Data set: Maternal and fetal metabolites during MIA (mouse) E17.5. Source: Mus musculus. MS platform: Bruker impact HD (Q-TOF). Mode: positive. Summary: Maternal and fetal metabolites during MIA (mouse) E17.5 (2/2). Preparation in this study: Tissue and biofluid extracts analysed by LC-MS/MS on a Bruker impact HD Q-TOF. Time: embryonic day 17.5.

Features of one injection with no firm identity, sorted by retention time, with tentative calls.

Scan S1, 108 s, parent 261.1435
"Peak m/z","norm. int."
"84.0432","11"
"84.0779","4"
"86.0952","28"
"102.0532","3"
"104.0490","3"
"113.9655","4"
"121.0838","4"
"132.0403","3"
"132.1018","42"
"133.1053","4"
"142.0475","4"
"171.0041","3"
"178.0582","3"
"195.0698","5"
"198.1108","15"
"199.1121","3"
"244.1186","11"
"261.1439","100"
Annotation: Tentatively gamma-Glutamylleucine, CC(C)CC(NC(=O)CCC(N)C(=O)O)C(=O)O or a related isomer (C11H20N2O5, [M+H]+). Class: Carboxylic acids and derivatives. A better scan would help confirm this.
Assigned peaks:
261.1439 C11H21N2O5+ (precursor)
132.1018 C6H14NO2+ (loss of C5H7NO3)
104.0490 C7H6N+ (loss of C4H15NO5)
86.0952 C5H12N+ (loss of C6H9NO5)
84.0432 C4H6NO+ (loss of C7H15NO4)
Candidates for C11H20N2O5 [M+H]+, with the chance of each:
gamma-Glutamylleucine, CC(C)CC(NC(=O)CCC(N)C(=O)O)C(=O)O (0.38)
gamma-Glu-Ile, CCC(C)C(NC(=O)CCC(N)C(=O)O)C(=O)O (0.19)
2-[[(4S)-4-amino-4-carboxybutanoyl]amino]hexanoic acid, CCCCC(NC(=O)CCC(N)C(=O)O)C(=O)O (0.04)
Glu-Leu, CC(C)CC(NC(=O)C(N)CCC(=O)O)C(=O)O (0.03)
something else (0.36)

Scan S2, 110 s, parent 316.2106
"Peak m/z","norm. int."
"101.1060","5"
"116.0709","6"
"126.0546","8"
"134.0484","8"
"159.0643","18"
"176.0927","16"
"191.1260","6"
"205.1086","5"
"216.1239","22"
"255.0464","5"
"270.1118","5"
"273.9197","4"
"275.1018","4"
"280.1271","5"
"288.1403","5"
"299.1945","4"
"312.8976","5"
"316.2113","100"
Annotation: The ion is C16H30NO5+. A better scan would help confirm this.

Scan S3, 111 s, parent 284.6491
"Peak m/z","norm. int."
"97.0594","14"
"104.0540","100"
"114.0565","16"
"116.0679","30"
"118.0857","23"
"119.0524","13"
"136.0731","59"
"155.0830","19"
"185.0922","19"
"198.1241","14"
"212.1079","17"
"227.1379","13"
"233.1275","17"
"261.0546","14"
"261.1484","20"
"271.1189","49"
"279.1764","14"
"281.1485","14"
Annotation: No formula scored well. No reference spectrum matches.

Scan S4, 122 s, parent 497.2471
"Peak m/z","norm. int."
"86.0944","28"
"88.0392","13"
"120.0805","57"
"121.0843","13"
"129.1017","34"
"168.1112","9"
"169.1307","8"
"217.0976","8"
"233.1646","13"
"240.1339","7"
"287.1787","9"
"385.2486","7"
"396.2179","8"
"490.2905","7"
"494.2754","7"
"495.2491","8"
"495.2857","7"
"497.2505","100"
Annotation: By mass alone: 129.1017 C6H13N2O+, 120.0805 C8H10N+, 88.0392 C3H6NO2+. No formula scored well. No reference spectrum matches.

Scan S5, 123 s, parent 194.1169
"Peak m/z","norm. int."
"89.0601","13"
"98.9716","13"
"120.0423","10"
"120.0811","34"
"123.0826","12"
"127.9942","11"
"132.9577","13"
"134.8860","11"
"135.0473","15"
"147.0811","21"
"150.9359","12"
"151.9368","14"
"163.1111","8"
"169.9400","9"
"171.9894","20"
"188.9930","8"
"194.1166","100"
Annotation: Best ion formula, uncertain: C11H16NO2+.

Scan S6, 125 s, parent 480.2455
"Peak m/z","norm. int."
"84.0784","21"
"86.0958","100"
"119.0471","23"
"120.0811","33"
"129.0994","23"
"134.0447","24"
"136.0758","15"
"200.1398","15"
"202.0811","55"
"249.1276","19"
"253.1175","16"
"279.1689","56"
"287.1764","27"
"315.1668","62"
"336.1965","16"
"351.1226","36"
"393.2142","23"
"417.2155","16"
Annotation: By mass alone: 136.0758 C8H10NO+, 120.0811 C8H10N+, 86.0958 C5H12N+. No formula scored well. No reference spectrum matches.

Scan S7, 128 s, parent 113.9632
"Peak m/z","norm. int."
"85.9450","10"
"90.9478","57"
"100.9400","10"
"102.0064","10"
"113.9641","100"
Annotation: Likely inorganic or metal-containing ion.

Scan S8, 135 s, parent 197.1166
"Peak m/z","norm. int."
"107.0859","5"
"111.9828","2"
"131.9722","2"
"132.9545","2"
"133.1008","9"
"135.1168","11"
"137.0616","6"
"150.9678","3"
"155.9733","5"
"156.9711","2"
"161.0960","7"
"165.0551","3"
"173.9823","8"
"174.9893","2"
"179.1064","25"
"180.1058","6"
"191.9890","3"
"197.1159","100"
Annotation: [M+H]+ of C11H16O3, probably Loliolide, CC1(C)CC(O)CC2(C)OC(=O)C=C12.
Assigned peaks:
197.1159 C11H17O3+ (precursor)
179.1064 C11H15O2+ (loss of H2O)
161.0960 C11H13O+ (loss of 2 H2O)
135.1168 C10H15+ (loss of CH2O3)
133.1008 C10H13+ (loss of CH2O2 + H2O)
107.0859 C8H11+ (loss of C3H6O3)
Candidates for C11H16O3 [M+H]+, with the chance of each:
Loliolide, CC1(C)CC(O)CC2(C)OC(=O)C=C12 (0.84)
something else (0.16)

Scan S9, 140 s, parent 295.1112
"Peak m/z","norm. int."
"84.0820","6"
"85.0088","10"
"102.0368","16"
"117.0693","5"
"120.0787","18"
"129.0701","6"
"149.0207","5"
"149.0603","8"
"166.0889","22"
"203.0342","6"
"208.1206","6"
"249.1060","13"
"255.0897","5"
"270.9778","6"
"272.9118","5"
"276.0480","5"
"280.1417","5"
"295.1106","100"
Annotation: Best ion formula, uncertain: C14H19N2O3S+.

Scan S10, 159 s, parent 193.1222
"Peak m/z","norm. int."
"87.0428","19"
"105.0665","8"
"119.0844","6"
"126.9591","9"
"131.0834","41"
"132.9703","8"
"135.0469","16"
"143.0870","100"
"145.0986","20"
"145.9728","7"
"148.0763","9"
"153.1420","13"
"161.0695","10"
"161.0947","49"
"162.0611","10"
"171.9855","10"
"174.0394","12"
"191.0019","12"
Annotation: The ion is C12H17O2+. A better scan would help confirm this. Some main peaks are unassigned, so the spectrum may be mixed.

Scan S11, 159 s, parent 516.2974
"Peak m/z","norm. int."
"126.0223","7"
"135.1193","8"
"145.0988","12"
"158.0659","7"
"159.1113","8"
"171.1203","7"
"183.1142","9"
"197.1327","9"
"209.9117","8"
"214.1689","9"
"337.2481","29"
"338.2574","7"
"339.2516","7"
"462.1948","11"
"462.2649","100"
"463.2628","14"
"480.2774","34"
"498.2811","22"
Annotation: Likely formula C26H45NO7S ([M+H]+, ion C26H46NO7S+). Class: Steroids and steroid derivatives.
Assigned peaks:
480.2774 C26H42NO5S+ (loss of 2 H2O)
462.2649 C26H40NO4S+ (loss of 3 H2O)
197.1327 C15H17+
171.1203 C10H19S+
126.0223 C2H8NO3S+
Candidates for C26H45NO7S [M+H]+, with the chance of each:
taurohyocholic acid, CC(CCC(=O)NCCS(=O)(=O)O)C1CCC2C3C(O)C(O)C4CC(O)CCC4(C)C3CCC12C (0.14)
CC(CCC(=O)NCCS(=O)(=O)O)C1CCC2C3(O)CCC4CC(O)CCC4(C)C3CC(O)C12C (0.08)
something else (0.78)

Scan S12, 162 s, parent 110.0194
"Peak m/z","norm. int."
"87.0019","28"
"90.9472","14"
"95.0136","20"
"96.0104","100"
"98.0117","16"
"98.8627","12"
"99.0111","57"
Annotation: Likely magnesium adduct ion: MgC2H7O2Na+. A better scan would help confirm this.

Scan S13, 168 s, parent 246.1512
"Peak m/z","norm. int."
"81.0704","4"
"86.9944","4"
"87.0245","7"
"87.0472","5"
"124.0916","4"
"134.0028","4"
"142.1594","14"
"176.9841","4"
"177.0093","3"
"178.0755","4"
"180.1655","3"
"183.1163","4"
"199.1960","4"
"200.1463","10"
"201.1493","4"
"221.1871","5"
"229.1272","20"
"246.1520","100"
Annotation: Best ion formula, uncertain: C12H24NO2S+. A better scan would help confirm this.

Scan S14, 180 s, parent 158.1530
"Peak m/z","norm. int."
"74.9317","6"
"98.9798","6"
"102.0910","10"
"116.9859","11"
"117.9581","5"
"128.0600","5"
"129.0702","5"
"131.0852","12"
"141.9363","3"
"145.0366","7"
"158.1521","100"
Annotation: Best ion formula, uncertain: C9H20NO+. A better scan would help confirm this.

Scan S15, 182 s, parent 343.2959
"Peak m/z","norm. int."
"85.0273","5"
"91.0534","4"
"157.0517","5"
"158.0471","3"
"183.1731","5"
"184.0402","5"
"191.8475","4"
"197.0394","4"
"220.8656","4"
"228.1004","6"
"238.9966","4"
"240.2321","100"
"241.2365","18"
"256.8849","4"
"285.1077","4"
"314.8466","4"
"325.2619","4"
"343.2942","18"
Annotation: Best ion formula, uncertain: C19H39N2O3+. Class: Carboxylic acids and derivatives.
Assigned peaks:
343.2942 C19H39N2O3+ (precursor)
240.2321 C15H30NO+ (loss of C4H9NO2)
183.1731 C12H23O+ (loss of C7H16N2O2)
91.0534 C7H7+
85.0273 C4H5O2+
